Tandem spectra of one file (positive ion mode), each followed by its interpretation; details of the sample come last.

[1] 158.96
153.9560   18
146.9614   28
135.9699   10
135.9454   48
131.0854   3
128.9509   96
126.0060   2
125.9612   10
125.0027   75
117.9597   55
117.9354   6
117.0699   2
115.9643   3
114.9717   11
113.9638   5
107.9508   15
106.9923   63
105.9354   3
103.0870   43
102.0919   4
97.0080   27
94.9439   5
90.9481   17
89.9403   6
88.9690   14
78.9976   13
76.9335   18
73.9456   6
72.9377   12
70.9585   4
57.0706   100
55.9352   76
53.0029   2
Likely inorganic or metal-containing ion. Retention 271 s.

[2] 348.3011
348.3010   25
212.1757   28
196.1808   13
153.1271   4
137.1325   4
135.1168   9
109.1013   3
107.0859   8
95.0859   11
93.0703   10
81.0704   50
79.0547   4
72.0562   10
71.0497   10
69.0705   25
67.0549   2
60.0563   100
Small ions: 135.1168 C10H15+, 107.0859 C8H11+, 95.0859 C7H11+, 93.0703 C7H9+, 81.0704 C6H9+, 71.0497 C4H7O+, 69.0705 C5H9+. Retention 271 s.

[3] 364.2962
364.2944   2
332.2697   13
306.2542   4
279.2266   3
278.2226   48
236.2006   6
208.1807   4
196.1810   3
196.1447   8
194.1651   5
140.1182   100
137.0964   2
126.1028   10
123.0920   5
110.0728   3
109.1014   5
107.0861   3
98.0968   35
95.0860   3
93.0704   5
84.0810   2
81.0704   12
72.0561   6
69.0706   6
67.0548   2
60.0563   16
Small ions: 140.1182 C7H14N3+, 98.0968 C6H12N+, 93.0704 C7H9+, 81.0704 C6H9+, 69.0706 C5H9+. Retention 272 s.

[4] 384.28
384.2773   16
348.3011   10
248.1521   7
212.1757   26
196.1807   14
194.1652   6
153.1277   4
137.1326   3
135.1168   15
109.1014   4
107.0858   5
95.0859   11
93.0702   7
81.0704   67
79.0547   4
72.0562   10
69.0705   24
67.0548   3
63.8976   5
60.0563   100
Small ions: 135.1168 C10H15+, 107.0858 C8H11+, 95.0859 C7H11+, 93.0702 C7H9+, 81.0704 C6H9+, 69.0705 C5H9+. Retention 272 s.

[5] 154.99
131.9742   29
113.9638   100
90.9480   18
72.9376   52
Likely inorganic or metal-containing ion. Retention 272 s.

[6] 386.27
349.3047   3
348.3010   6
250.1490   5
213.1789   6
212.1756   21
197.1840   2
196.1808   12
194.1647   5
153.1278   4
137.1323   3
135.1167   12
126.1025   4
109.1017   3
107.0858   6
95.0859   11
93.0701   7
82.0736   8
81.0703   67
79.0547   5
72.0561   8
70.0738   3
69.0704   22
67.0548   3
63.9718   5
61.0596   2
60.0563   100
Small ions: 135.1167 C10H15+, 107.0858 C8H11+, 95.0859 C7H11+, 93.0701 C7H9+, 81.0703 C6H9+, 79.0547 C6H7+, 69.0704 C5H9+. Retention 272 s.

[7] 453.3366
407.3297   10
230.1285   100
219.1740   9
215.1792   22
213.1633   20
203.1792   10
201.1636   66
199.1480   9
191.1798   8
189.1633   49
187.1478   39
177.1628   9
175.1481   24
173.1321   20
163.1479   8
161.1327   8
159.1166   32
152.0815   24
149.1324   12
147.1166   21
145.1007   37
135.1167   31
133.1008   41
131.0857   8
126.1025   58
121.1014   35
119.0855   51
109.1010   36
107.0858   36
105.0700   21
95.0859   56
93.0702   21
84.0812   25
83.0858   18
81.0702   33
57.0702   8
Small ions: 173.1321 C13H17+, 163.1479 C12H19+, 161.1327 C12H17+, 159.1166 C12H15+, 152.0815 C7H10N3O+, 149.1324 C11H17+, 147.1166 C11H15+, 145.1007 C11H13+, 135.1167 C10H15+, 133.1008 C10H13+, 131.0857 C10H11+, 121.1014 C9H13+, 119.0855 C9H11+, 109.1010 C8H13+, 107.0858 C8H11+, 105.0700 C8H9+, 95.0859 C7H11+, 93.0702 C7H9+, 84.0812 C5H10N+, 83.0858 C6H11+, 81.0702 C6H9+, 57.0702 C4H9+. Possible markers: 84.0812 (lysine or pipecolate immonium). Retention 273 s.

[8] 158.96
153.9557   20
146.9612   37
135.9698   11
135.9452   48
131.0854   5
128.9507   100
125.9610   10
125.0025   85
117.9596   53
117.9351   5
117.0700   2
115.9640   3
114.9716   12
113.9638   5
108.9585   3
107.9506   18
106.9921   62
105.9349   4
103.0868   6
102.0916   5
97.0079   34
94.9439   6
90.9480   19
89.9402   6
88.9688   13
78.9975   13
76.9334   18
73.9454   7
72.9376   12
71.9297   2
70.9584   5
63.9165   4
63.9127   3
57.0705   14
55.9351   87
Likely inorganic or metal-containing ion. Retention 274 s.

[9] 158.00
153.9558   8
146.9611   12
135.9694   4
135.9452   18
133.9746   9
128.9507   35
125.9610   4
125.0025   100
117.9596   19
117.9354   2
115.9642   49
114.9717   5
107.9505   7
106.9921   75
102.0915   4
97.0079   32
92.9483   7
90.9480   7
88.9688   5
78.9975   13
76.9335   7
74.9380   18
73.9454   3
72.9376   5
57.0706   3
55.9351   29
Likely inorganic or metal-containing ion. Retention 275 s.

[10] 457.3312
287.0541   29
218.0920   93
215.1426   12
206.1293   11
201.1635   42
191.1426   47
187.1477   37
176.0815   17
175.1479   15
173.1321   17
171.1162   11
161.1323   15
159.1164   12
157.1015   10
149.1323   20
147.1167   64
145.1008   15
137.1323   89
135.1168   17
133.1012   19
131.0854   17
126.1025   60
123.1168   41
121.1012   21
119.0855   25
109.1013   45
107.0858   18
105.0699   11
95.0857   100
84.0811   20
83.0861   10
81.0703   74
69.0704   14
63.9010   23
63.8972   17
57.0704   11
Small ions: 173.1321 C13H17+, 161.1323 C12H17+, 159.1164 C12H15+, 157.1015 C12H13+, 149.1323 C11H17+, 147.1167 C11H15+, 145.1008 C11H13+, 137.1323 C10H17+, 135.1168 C10H15+, 133.1012 C10H13+, 131.0854 C10H11+, 123.1168 C9H15+, 121.1012 C9H13+, 119.0855 C9H11+, 109.1013 C8H13+, 107.0858 C8H11+, 105.0699 C8H9+, 95.0857 C7H11+, 84.0811 C5H10N+, 83.0861 C6H11+, 81.0703 C6H9+, 69.0704 C5H9+, 57.0704 C4H9+. Possible markers: 84.0811 (lysine or pipecolate immonium). Retention 275 s.

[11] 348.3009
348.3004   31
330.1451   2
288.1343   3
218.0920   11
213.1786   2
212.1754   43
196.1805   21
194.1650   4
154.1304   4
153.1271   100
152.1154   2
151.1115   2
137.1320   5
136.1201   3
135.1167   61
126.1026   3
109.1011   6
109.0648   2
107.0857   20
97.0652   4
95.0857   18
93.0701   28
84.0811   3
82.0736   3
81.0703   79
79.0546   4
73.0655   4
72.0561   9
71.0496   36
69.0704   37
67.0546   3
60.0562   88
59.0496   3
Small ions: 135.1167 C10H15+, 109.1011 C8H13+, 107.0857 C8H11+, 95.0857 C7H11+, 93.0701 C7H9+, 81.0703 C6H9+, 71.0496 C4H7O+, 69.0704 C5H9+. Retention 276 s.

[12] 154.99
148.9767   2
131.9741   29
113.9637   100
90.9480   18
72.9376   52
Likely inorganic or metal-containing ion. Retention 276 s.

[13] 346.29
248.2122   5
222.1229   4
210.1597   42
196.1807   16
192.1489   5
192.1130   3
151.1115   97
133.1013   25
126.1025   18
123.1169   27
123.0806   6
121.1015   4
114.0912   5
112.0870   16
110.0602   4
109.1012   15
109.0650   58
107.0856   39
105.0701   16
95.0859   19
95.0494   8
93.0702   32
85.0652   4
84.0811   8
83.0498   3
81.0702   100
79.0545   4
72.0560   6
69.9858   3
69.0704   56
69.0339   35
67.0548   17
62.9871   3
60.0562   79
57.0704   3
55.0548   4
Small ions: 133.1013 C10H13+, 123.1169 C9H15+, 123.0806 C8H11O+, 112.0870 C5H10N3+, 109.1012 C8H13+, 109.0650 C7H9O+, 107.0856 C8H11+, 105.0701 C8H9+, 95.0859 C7H11+, 95.0494 C6H7O+, 93.0702 C7H9+, 84.0811 C5H10N+, 81.0702 C6H9+, 69.0704 C5H9+, 69.0339 C4H5O+, 67.0548 C5H7+. Retention 276 s.

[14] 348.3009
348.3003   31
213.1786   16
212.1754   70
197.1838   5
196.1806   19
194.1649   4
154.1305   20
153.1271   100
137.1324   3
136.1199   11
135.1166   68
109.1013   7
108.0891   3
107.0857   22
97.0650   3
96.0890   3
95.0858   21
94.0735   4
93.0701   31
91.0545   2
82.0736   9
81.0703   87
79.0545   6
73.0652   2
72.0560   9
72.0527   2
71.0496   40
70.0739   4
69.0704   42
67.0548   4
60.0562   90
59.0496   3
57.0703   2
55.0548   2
Small ions: 135.1166 C10H15+, 109.1013 C8H13+, 107.0857 C8H11+, 95.0858 C7H11+, 93.0701 C7H9+, 81.0703 C6H9+, 79.0545 C6H7+, 71.0496 C4H7O+, 69.0704 C5H9+. Retention 276 s.

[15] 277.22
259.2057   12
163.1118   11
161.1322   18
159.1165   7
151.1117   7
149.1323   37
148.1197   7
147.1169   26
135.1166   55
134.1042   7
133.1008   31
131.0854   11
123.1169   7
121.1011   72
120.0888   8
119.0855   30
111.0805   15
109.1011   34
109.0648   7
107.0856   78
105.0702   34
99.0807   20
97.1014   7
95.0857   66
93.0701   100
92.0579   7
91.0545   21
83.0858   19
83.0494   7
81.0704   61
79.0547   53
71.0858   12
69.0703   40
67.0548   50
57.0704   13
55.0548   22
Small ions: 71.0858 C5H11+, 69.0703 C5H9+, 67.0548 C5H7+, 57.0704 C4H9+, 55.0548 C4H7+. Retention 277 s.

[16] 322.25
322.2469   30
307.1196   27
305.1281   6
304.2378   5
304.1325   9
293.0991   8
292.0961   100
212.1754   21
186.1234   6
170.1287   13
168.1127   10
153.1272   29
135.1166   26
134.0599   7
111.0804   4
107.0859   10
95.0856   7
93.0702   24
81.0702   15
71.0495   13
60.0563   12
Small ions: 170.1287 C8H16N3O+, 168.1127 C8H14N3O+, 135.1166 C10H15+, 107.0859 C8H11+, 95.0856 C7H11+, 93.0702 C7H9+, 81.0702 C6H9+, 71.0495 C4H7O+. Retention 277 s.

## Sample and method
Source: Euphorbiaceae
MS platform: Q-Exactive Plus
Preparation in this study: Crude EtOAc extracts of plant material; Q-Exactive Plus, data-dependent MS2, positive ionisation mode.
Extract: ethyl acetate
Setting: New Caledonia
Material: plant crude extract
Method: Q-Exactive Plus, ddMS2, positive mode
Study: New Caledonian Euphorbiaceae part1
